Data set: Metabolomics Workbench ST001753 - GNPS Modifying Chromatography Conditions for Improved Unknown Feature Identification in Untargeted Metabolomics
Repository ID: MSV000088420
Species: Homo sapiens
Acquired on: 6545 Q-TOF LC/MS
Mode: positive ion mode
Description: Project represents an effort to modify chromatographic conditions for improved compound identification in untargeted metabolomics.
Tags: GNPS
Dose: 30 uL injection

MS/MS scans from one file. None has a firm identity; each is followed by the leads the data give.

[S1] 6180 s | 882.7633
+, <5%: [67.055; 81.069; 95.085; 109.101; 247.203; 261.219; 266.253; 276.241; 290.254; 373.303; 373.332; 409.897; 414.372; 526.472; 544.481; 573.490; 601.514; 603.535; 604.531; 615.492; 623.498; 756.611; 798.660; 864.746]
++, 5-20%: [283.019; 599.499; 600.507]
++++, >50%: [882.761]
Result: The ion is C57H101O6+. The selected precursor is its M+1 isotope peak.

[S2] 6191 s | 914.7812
+, <5%: [179.141; 201.163; 313.275; 597.486 [C39H65O4+]; 599.502; 614.480; 615.497; 870.725]
++, 5-20%: [277.217; 285.220 [C20H29O+]; 575.501; 578.525; 589.479; 613.481 [C39H65O5+]; 623.505; 869.721 [C55H97O7+ loss of C2H7N]; 880.749]
+++, 20-50%: [879.743 [C57H99O6+ loss of H2O + NH3]; 914.780 [C57H104NO7+ precursor]]
++++, >50%: [46.065; 577.517 [C37H69O4+]]
Result: Ion formula probably C57H104NO7+. Estimated probability 0.65.

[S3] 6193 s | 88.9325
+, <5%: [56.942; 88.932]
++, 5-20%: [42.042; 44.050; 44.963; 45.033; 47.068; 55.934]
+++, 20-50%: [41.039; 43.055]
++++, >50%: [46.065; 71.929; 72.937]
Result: Likely iron adduct ion: FeHO2+. Estimated probability 0.97.

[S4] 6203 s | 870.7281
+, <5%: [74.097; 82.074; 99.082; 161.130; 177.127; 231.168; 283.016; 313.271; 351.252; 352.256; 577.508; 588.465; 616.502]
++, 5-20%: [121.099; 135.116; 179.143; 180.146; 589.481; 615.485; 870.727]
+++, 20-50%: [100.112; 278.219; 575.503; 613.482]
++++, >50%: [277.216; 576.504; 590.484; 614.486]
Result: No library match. No confident formula. By mass alone: 135.116 C10H15+, 100.112 C6H14N+.

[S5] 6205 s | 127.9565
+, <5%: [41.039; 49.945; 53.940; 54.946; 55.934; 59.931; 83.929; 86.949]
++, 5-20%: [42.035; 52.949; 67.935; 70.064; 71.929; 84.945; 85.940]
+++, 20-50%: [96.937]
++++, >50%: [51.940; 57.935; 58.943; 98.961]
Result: Reads as inorganic or metal-containing ion. Estimated probability 0.80.

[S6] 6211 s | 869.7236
+, <5%: [53.039 [C4H5+]; 55.018; 93.068; 121.100; 149.132; 278.219; 576.505; 577.517; 616.504; 745.589]
++, 5-20%: [100.111; 179.144; 587.466 [C37H63O5+]; 590.484; 614.483; 615.498 [C39H67O5+]; 869.716 [C55H97O7+ precursor]]
+++, 20-50%: [277.216 [C18H29O2+]]
++++, >50%: [575.502 [C37H67O4+]; 589.482 [C37H65O5+]; 613.482 [C39H65O5+]]
Result: Ion formula probably C55H97O7+.

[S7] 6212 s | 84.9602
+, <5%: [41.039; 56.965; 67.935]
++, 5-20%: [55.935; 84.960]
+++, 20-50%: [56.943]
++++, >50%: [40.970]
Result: Reads as inorganic or metal-containing ion. Estimated probability 0.80.

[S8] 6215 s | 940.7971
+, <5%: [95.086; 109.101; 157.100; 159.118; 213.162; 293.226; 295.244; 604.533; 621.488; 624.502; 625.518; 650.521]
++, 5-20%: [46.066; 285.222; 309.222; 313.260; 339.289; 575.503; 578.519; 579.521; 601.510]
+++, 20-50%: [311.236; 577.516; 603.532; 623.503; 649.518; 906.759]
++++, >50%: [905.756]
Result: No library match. No confident formula. Precursor loses H2O + NH3 to 905.756. By mass alone: 46.066 C2H8N+.

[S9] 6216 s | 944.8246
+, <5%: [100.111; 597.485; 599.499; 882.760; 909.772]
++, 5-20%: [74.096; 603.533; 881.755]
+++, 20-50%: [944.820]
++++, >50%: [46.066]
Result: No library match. No confident formula. By mass alone: 74.096 C4H12N+, 46.066 C2H8N+.

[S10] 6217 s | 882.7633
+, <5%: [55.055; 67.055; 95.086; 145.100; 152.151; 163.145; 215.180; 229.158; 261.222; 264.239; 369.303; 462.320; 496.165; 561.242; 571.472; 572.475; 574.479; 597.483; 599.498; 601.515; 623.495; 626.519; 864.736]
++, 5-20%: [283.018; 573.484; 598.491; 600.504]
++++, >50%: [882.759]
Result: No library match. No confident formula. By mass alone: 95.086 C7H11+.

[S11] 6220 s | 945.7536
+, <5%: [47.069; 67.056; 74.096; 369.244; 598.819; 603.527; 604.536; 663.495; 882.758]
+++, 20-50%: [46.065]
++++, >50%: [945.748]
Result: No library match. No confident formula. By mass alone: 74.096 C4H12N+, 46.065 C2H8N+.

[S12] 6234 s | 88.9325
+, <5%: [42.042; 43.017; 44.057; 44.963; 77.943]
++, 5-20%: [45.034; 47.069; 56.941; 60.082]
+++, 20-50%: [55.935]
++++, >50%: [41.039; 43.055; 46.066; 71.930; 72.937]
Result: Likely iron adduct ion: FeHO2+. Estimated probability 0.97.

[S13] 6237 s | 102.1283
+, <5%: [55.935; 67.934; 71.951; 73.938; 73.952]
++, 5-20%: [41.039 [C3H5+ loss of C3H11N]; 44.050 [C2H6N+ loss of C4H10]; 57.071; 57.935; 72.081 [C4H10N+ loss of C2H6]]
+++, 20-50%: [46.066 [C2H8N+ loss of C4H8]; 74.096 [C4H12N+ loss of C2H4]; 102.128 [C6H16N+ precursor]]
++++, >50%: [58.066 [C3H8N+ loss of C3H8]]
Result: [M+H]+ of C6H15N, probably Triethylamine, CCN(CC)CC. Estimated probability 0.80.
Chance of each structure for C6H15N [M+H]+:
  Triethylamine, CCN(CC)CC 80%
  other 20%

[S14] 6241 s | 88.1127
+, <5%: [43.967; 55.934; 56.059; 70.942; 72.936]
++, 5-20%: [44.050 [C2H6N+ loss of C3H8]; 55.957; 58.066 [C3H8N+ loss of C2H6]; 59.930; 60.081 [C3H10N+ loss of C2H4]; 88.112 [C5H14N+ precursor]]
++++, >50%: [41.039 [C3H5+ loss of C2H9N]; 43.055 [C3H7+ loss of C2H7N]; 46.065 [C2H8N+ loss of C3H6]]
Result: Likely formula C5H13N ([M+H]+, ion C5H14N+). Estimated probability 0.89.
Chance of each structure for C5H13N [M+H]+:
  N-ethylpropan-1-amine, CCCNCC 16%
  N,N-dimethylpropan-1-amine, CCCN(C)C 8%
  N-ethylpropan-2-amine, CCNC(C)C 4%
  methanidyl-methyl-propan-2-ylazanium, [CH2-][NH+](C)C(C)C 3%
  other 69%

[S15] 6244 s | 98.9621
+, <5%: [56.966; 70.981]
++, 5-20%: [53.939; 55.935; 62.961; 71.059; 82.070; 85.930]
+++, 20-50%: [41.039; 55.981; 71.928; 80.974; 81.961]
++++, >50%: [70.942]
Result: Reads as inorganic or metal-containing ion. Estimated probability 0.80.

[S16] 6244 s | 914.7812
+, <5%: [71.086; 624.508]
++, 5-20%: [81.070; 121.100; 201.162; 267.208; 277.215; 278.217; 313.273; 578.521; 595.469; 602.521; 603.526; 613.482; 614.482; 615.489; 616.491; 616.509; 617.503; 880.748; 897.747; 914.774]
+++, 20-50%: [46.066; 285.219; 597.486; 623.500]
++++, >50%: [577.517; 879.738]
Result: Ion formula probably C57H104NO7+.

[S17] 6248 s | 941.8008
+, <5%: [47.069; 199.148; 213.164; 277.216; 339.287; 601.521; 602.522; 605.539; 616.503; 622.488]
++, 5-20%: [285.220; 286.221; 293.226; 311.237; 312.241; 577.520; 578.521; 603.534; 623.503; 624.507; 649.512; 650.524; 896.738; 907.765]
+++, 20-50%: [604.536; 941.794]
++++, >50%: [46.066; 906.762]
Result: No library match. No confident formula. Precursor loses H2O + NH3 to 906.762. By mass alone: 46.066 C2H8N+.

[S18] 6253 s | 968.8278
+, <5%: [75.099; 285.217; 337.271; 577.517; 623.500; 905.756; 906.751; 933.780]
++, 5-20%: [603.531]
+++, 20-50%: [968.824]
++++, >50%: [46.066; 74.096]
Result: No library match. No confident formula. By mass alone: 74.096 C4H12N+, 46.066 C2H8N+.

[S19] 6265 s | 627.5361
+, <5%: [43.055 [C3H7+]; 67.055 [C5H7+]; 69.070 [C5H9+]; 81.069 [C6H9+]; 85.101 [C6H13+]; 93.070 [C7H9+]; 97.100 [C7H13+]; 105.070 [C8H9+]; 107.086 [C8H11+]; 109.101 [C8H13+]; 119.085 [C9H11+]; 123.116 [C9H15+]; 131.084; 133.101 [C10H13+]; 161.131 [C12H17+]; 171.117 [C13H15+]; 267.268 [C18H35O+]; 395.317]
++, 5-20%: [57.070 [C4H9+]; 71.086 [C5H11+]; 83.085 [C6H11+]; 91.054 [C7H7+]; 95.086 [C7H11+]; 203.179 [C15H23+]; 269.224; 342.307]
++++, >50%: [341.305 [C21H41O3+]; 627.533 [C41H71O4+ precursor]]
Result: Ion formula probably C41H71O4+.
